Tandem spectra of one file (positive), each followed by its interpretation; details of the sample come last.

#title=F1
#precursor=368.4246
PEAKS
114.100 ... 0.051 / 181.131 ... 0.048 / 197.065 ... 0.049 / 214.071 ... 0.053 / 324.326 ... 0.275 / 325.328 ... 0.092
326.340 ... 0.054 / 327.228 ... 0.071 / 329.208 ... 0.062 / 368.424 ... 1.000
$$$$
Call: No formula scored well. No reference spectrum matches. Eluted at 6.6 min.

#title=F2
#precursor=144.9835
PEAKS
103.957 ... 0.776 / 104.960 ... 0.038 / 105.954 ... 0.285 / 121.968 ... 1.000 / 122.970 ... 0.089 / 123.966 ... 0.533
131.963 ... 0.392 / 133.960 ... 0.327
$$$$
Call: Likely inorganic or metal-containing ion. Confidence 0.80. Eluted at 6.8 min.

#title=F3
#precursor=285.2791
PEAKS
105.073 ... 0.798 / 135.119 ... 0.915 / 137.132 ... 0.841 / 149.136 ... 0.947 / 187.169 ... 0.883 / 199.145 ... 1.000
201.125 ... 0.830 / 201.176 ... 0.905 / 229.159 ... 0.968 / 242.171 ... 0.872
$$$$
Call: Tentative composition C18H37O2+. A better scan would help confirm this. Eluted at 6.9 min.

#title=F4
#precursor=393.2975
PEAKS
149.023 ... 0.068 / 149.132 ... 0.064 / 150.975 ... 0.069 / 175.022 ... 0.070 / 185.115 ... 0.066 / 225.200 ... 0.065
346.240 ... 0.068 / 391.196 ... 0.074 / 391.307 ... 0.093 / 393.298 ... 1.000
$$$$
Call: Tentative composition C22H42NaO4+. A better scan would help confirm this. Eluted at 7.0 min.

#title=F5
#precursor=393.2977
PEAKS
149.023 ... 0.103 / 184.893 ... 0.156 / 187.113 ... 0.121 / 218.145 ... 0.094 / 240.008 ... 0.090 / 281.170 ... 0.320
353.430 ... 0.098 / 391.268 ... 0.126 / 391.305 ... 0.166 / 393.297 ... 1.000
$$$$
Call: Tentative composition C22H42NaO4+. A better scan would help confirm this. Eluted at 7.1 min.

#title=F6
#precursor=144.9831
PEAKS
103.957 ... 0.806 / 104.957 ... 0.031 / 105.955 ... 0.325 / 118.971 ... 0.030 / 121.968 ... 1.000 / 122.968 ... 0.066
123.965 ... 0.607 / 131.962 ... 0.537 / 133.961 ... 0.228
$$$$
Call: Likely inorganic or metal-containing ion. Confidence 0.80. Eluted at 7.3 min.

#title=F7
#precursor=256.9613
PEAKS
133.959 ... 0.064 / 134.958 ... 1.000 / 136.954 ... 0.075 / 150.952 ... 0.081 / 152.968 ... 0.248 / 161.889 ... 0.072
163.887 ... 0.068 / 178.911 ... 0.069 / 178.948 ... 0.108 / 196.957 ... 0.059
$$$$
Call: Likely inorganic or metal-containing ion. Confidence 0.80. Eluted at 7.7 min.

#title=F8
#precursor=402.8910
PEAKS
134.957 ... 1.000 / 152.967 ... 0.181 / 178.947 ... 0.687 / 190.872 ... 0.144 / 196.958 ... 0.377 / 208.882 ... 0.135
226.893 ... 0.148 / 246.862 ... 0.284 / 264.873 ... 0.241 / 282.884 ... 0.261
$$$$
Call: Likely inorganic or metal-containing ion. Confidence 0.80. Eluted at 7.8 min.

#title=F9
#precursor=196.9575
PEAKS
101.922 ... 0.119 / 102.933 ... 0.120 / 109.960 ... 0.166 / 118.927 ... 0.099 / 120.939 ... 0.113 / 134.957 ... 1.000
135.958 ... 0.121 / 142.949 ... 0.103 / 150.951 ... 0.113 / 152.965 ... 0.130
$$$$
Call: Losses from the precursor: CH2O2 to 150.951. No formula scored well. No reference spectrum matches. Eluted at 7.9 min.

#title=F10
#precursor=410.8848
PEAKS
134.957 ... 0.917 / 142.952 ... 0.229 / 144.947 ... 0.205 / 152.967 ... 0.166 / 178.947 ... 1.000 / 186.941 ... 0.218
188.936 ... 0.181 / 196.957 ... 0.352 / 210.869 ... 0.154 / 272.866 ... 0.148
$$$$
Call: Likely inorganic or metal-containing ion. Confidence 0.80. Eluted at 7.9 min.

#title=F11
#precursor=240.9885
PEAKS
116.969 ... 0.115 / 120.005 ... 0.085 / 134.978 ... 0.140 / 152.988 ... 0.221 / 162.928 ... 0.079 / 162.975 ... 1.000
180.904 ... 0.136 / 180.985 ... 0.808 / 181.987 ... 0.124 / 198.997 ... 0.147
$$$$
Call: Likely inorganic or metal-containing ion. A better scan would help confirm this. Confidence 0.72. Eluted at 8.0 min.

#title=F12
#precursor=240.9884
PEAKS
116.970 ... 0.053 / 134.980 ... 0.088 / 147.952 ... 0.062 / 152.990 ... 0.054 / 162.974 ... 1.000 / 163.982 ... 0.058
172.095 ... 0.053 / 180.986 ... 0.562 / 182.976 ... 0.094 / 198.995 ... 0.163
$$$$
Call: Likely inorganic or metal-containing ion. A better scan would help confirm this. Confidence 0.78. Eluted at 8.1 min.

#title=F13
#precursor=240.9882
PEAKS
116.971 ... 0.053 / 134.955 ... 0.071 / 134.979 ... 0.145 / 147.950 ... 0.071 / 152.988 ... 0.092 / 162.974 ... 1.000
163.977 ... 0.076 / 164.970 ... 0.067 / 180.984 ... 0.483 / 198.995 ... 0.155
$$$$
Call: Likely inorganic or metal-containing ion. Confidence 0.80. Eluted at 8.1 min.

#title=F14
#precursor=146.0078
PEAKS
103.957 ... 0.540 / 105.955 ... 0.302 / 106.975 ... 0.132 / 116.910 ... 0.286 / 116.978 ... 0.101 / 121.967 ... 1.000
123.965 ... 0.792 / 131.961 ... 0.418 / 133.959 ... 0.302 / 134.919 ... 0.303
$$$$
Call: Likely inorganic or metal-containing ion. Confidence 0.80. Eluted at 8.1 min.

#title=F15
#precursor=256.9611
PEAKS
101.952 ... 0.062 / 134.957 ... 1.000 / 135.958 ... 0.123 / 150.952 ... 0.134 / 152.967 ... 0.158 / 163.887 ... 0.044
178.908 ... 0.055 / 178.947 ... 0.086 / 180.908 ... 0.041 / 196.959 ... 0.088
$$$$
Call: Likely inorganic or metal-containing ion. Confidence 0.80. Eluted at 8.2 min.

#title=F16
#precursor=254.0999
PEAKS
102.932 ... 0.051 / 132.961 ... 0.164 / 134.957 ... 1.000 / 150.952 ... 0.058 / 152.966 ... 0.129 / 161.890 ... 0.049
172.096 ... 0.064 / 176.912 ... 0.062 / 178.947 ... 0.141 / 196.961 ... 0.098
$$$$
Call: Likely metal adduct ion. Confidence 0.51. Eluted at 8.5 min.

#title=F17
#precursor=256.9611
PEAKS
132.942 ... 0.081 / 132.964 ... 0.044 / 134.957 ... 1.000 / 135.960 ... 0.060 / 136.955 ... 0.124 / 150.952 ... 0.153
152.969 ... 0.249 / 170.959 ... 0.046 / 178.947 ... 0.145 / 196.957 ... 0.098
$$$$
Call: Likely inorganic or metal-containing ion. Confidence 0.80. Eluted at 8.7 min.

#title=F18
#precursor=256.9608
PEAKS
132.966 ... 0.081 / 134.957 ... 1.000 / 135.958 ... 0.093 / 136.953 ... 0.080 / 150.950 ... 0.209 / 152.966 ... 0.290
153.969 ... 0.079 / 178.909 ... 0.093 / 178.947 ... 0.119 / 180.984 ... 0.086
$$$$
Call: Likely inorganic or metal-containing ion. Confidence 0.80. Eluted at 9.2 min.

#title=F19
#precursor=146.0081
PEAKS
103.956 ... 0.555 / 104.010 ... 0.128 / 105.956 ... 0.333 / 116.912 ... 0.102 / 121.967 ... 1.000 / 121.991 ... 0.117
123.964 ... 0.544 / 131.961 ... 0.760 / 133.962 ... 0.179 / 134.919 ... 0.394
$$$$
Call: Likely inorganic or metal-containing ion. Confidence 0.80. Eluted at 9.7 min.

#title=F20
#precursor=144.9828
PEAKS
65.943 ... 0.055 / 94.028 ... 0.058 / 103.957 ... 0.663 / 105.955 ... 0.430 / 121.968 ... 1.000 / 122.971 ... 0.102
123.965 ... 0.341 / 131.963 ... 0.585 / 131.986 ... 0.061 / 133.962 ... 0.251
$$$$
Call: Likely inorganic or metal-containing ion. Confidence 0.80. Eluted at 10.2 min.

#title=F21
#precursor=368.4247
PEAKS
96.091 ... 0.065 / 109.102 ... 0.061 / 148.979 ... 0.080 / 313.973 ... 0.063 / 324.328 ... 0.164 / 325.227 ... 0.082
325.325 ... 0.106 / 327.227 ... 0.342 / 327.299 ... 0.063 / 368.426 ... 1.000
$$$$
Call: No formula scored well. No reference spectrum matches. Eluted at 10.6 min.

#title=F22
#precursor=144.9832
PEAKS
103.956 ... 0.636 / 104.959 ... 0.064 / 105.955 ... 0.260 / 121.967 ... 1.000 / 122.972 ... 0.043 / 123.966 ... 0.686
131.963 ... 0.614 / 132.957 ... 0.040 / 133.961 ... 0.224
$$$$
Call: Likely inorganic or metal-containing ion. Confidence 0.80. Eluted at 10.7 min.

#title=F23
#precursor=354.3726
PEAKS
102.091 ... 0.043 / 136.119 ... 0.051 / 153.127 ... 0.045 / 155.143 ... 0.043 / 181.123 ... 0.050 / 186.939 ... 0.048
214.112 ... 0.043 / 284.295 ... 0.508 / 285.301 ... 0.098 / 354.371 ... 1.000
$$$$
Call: Ion C23H48NO+, likely [M+H]+ of C23H47NO; structure open. Likely class: Fatty Acyls. Confidence 0.79. Eluted at 11.1 min.
Chance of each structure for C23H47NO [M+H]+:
  amylamine-C18:0, CCCCCCCCCCCCCCCCCC(=O)NCCCCC, p=8%
  N-(3-methylbutyl)octadecanamide, CCCCCCCCCCCCCCCCCC(=O)NCCC(C)C, p=5%
  something else, p=87%

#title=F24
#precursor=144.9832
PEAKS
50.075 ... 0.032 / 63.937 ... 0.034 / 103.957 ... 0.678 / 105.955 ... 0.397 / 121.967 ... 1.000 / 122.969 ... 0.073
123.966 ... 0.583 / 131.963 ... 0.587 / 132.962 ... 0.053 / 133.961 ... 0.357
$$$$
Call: Likely inorganic or metal-containing ion. Confidence 0.80. Eluted at 11.3 min.

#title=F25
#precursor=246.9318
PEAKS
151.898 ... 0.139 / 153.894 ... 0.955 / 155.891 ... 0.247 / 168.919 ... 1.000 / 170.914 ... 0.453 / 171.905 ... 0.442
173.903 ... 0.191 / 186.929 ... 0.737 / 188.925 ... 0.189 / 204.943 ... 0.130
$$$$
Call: Likely inorganic or metal-containing ion. Confidence 0.80. Eluted at 11.7 min.

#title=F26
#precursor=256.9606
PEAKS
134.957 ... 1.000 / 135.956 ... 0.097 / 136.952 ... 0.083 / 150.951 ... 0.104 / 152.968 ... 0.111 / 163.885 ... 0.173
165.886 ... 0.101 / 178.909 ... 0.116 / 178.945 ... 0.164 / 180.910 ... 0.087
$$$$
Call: Likely inorganic or metal-containing ion. Confidence 0.80. Eluted at 11.7 min.

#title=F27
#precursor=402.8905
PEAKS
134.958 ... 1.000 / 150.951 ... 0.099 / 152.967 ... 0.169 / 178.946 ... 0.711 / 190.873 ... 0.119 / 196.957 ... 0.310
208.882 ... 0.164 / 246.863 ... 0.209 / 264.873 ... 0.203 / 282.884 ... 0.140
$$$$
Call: Likely inorganic or metal-containing ion. Confidence 0.80. Eluted at 11.9 min.

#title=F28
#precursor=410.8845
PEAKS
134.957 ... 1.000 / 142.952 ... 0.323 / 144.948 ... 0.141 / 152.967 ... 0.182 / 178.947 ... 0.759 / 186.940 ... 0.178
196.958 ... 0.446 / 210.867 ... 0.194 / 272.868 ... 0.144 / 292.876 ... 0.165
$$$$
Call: Likely inorganic or metal-containing ion. Confidence 0.80. Eluted at 11.9 min.

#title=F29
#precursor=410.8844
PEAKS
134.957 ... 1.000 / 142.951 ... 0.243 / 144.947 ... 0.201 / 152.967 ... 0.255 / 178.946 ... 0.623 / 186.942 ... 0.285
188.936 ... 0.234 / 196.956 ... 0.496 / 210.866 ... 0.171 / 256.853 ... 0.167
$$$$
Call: Likely inorganic or metal-containing ion. Confidence 0.80. Eluted at 11.9 min.

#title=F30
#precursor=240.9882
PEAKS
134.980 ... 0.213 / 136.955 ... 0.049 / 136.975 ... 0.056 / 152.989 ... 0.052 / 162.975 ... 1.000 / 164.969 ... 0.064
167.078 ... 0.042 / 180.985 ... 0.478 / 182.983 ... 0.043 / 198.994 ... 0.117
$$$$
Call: Likely inorganic or metal-containing ion. Confidence 0.80. Eluted at 12.0 min.

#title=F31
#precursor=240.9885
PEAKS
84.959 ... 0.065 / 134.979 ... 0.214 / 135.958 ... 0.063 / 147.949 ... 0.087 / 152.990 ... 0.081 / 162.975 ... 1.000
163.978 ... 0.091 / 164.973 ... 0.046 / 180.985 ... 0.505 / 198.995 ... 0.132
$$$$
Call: Likely inorganic or metal-containing ion. Confidence 0.80. Eluted at 12.1 min.

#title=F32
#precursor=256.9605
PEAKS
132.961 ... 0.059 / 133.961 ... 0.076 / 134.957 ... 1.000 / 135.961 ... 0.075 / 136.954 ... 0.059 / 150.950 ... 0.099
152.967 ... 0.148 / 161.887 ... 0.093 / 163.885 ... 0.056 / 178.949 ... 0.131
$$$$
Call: Likely inorganic or metal-containing ion. Confidence 0.80. Eluted at 12.1 min.

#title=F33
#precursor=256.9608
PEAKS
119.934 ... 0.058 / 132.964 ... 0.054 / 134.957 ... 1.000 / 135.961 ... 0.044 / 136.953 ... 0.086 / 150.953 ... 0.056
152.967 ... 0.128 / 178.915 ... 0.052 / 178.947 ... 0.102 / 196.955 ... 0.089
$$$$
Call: Likely inorganic or metal-containing ion. Confidence 0.80. Eluted at 12.7 min.

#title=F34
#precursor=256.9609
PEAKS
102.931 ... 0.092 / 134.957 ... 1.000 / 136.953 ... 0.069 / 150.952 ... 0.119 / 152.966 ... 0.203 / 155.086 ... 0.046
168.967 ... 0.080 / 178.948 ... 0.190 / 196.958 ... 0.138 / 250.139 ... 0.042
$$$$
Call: Likely inorganic or metal-containing ion. Confidence 0.80. Eluted at 13.2 min.

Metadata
Instrument: maXis
Run type: blank
Project: Cave Bacteria Metabolic Profiling
Tags: Cave Bacteria
